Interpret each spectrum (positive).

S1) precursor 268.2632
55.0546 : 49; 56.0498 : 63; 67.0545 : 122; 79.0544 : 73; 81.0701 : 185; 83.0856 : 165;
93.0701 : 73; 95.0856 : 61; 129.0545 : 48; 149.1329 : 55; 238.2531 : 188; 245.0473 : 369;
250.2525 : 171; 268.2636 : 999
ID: Composition C17H34NO+; not identified further. (p = 0.98). tR 5.6 min.
Peaks:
  268.2636 = C17H34NO+ precursor
  250.2525 = C17H32N+ loss of H2O
  238.2531 = C16H32N+ loss of CH2O
  95.0856 = C7H11+
  93.0701 = C7H9+
  83.0856 = C6H11+
  81.0701 = C6H9+
  79.0544 = C6H7+
  67.0545 = C5H7+
  56.0498 = C3H6N+
  55.0546 = C4H7+

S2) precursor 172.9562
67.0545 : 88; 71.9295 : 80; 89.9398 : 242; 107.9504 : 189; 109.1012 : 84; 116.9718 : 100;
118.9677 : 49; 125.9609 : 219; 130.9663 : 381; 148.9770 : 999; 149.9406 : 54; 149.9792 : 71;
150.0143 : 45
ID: Likely inorganic or metal-containing ion. (p = 0.80). tR 5.6 min.

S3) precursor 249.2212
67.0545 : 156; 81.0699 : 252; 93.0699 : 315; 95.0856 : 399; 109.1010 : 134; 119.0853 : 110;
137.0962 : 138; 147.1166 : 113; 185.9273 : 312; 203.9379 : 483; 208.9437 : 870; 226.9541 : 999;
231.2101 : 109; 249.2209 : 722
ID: Composition C17H29O+; not identified further. A better scan would help confirm this. Much of the strong signal is not assigned to this ion. tR 5.6 min.

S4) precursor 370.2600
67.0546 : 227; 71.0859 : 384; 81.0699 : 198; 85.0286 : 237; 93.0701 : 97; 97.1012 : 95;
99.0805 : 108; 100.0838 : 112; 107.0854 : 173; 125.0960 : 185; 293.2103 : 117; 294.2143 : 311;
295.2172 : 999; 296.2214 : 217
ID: Ion formula probably C20H36NO5+. tR 5.6 min.

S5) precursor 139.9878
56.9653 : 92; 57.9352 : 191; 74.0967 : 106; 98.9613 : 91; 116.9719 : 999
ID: Likely inorganic or metal-containing ion. A better scan would help confirm this. (p = 0.78). tR 5.6 min.

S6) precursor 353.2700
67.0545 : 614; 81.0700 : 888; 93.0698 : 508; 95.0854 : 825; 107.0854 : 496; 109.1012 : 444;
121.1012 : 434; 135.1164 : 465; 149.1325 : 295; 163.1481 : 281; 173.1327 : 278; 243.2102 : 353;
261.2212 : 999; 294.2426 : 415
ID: Tentatively the lipid MG 18:3 (C21H36O4, [M+H]+). (p = 0.57). tR 5.6 min.
Peaks:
  261.2212 = C18H29O+ loss of C3H8O3
  243.2102 = C18H27+
  173.1327 = C13H17+
  163.1481 = C12H19+
  149.1325 = C11H17+
  135.1164 = C10H15+
  121.1012 = C9H13+
  109.1012 = C8H13+
  107.0854 = C8H11+
  95.0854 = C7H11+
  93.0698 = C7H9+
  81.0700 = C6H9+
  67.0545 = C5H7+

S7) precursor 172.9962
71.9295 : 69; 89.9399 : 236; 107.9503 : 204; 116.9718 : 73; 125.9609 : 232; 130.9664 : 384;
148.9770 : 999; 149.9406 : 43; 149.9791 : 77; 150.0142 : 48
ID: Likely inorganic or metal-containing ion. (p = 0.80). tR 5.7 min.

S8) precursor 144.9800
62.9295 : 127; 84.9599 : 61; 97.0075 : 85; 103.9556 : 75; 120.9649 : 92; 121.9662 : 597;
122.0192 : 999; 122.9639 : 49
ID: Likely inorganic or metal-containing ion. (p = 0.80). tR 5.7 min.

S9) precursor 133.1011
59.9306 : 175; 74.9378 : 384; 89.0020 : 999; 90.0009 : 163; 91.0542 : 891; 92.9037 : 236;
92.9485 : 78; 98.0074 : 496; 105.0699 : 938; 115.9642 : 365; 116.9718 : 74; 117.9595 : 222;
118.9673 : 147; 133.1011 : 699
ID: Composition C10H13+; not identified further. Much of the strong signal is not assigned to this ion. tR 5.7 min.

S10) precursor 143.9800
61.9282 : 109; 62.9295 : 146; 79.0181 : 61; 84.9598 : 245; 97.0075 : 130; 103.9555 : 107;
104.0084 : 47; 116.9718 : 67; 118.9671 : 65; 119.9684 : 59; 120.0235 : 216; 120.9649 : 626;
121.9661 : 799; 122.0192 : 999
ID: Likely inorganic or metal-containing ion. (p = 0.80). tR 5.7 min.

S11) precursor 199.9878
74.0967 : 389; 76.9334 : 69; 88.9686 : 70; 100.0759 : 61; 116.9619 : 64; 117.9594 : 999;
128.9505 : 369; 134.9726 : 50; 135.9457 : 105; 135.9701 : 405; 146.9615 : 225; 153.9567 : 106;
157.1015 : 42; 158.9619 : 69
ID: Likely inorganic or metal-containing ion. (p = 0.80). tR 5.7 min.

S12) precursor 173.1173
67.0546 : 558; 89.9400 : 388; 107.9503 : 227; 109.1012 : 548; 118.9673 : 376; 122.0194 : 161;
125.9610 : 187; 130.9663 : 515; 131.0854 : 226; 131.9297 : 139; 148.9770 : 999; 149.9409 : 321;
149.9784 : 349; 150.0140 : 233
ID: C9H17O3+; most likely C9H16O3 as [M+H]+. No structure assigned. Much of the strong signal is not assigned to this ion. tR 5.7 min.

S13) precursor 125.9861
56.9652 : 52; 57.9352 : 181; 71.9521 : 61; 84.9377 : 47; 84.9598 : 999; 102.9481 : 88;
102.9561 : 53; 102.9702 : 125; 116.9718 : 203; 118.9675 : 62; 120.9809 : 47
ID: Likely inorganic or metal-containing ion. (p = 0.80). tR 5.8 min.

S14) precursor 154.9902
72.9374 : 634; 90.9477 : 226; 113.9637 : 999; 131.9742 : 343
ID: Likely inorganic or metal-containing ion. (p = 0.80). tR 5.8 min.

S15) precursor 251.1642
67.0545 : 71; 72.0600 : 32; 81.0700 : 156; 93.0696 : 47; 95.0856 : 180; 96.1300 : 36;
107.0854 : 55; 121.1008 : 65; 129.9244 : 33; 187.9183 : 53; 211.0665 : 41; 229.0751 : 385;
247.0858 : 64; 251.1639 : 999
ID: Ion formula probably C15H23O3+. (p = 0.80). tR 5.8 min.
Peaks:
  251.1639 = C15H23O3+ precursor
  121.1008 = C9H13+
  107.0854 = C8H11+
  95.0856 = C7H11+
  93.0696 = C7H9+
  81.0700 = C6H9+
  67.0545 = C5H7+

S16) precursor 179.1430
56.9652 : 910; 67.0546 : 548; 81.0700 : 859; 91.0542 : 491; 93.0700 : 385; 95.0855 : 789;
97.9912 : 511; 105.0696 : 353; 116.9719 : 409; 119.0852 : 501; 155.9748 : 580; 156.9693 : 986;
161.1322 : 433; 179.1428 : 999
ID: C12H19O+; most likely C12H18O as [M+H]+. No structure assigned. (p = 0.75). tR 5.8 min.
Peaks:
  179.1428 = C12H19O+ precursor
  161.1322 = C12H17+ loss of H2O
  119.0852 = C9H11+ loss of C3H8O
  105.0696 = C8H9+ loss of C4H10O
  95.0855 = C7H11+ loss of C5H8O
  93.0700 = C7H9+ loss of C5H10O
  91.0542 = C7H7+ loss of C5H12O
  81.0700 = C6H9+ loss of C6H10O
  67.0546 = C5H7+

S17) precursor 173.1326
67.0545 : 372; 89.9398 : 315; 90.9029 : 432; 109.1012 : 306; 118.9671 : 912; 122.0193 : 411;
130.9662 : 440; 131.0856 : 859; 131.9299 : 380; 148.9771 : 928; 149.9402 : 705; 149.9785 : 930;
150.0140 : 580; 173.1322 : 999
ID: Composition C13H17+; not identified further. A better scan would help confirm this. Much of the strong signal is not assigned to this ion. tR 5.9 min.

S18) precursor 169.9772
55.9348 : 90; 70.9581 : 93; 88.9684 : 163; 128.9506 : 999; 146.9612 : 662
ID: Likely inorganic or metal-containing ion. (p = 0.80). tR 5.9 min.

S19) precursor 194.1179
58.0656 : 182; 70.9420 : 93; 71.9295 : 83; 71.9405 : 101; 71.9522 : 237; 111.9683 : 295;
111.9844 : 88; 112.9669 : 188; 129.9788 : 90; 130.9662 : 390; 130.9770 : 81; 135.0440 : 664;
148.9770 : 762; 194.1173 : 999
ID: Composition C11H16NO2+; not identified further. Much of the strong signal is not assigned to this ion. tR 5.9 min.

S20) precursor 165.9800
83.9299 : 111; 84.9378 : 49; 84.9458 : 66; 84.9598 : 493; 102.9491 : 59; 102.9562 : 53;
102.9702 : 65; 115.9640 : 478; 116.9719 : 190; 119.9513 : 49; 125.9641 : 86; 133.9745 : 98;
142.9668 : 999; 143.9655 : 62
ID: Likely inorganic or metal-containing ion. (p = 0.80). tR 5.9 min.

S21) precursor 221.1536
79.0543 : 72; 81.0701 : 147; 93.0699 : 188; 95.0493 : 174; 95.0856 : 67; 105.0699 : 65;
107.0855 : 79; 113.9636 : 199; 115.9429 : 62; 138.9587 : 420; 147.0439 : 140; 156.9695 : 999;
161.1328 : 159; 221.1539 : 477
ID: Ion formula probably C14H21O2+. Much of the strong signal is not assigned to this ion. tR 5.9 min.

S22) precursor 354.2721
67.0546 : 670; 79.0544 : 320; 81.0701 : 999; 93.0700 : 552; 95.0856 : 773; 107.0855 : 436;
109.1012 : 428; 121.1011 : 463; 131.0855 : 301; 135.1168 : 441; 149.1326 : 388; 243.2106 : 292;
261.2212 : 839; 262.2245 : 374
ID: Tentatively the lipid MG 18:3 (C21H36O4, [M+H]+). The selected precursor is its M+1 isotope peak. (p = 0.58). tR 6.0 min.

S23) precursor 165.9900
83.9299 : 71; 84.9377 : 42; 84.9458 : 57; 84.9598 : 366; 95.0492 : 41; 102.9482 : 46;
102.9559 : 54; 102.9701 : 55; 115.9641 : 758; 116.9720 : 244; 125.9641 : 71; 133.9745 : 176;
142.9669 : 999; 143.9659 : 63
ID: Likely inorganic or metal-containing ion. (p = 0.80). tR 6.0 min.

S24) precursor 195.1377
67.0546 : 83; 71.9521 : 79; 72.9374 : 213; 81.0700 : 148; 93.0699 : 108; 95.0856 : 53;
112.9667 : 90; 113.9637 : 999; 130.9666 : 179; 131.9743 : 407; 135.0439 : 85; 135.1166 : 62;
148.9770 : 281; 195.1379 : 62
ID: C12H19O2+; most likely C12H18O2 as [M+H]+. No structure assigned. Much of the strong signal is not assigned to this ion. tR 6.1 min.

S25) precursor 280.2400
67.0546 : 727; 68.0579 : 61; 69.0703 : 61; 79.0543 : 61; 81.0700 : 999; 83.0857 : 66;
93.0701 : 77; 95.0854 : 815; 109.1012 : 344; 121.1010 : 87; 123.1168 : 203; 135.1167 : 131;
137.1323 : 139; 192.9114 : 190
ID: Ion formula probably C16H35KN+. Another ion of the same compound would help confirm this. tR 6.1 min.

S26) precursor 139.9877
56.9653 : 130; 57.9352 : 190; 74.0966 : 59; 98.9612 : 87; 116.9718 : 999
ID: Likely inorganic or metal-containing ion. (p = 0.80). tR 6.1 min.

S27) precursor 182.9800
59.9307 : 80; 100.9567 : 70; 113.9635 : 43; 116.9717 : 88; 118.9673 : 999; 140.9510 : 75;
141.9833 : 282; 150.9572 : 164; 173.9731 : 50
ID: Likely inorganic or metal-containing ion. (p = 0.80). tR 6.1 min.

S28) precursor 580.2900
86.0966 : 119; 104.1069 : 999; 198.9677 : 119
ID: Small ions: 104.1069 C5H14NO+, 86.0966 C5H12N+. Tentative formulas, best first: C28H47NNaO8S+ (score 0.25, explains 82%). tR 6.2 min.

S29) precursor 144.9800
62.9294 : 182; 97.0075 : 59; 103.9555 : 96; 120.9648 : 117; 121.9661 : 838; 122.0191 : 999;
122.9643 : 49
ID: Likely inorganic or metal-containing ion. (p = 0.80). tR 6.2 min.

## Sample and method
Species: Mus musculus
Mass spectrometer: Q Exactive
Sample: extract: methanol-water (1:1); method: C18 reverse phase, positive ESI, Q Exactive; material: vagina; sex: female
Study: ABX 3D Mouse Plates 17-21
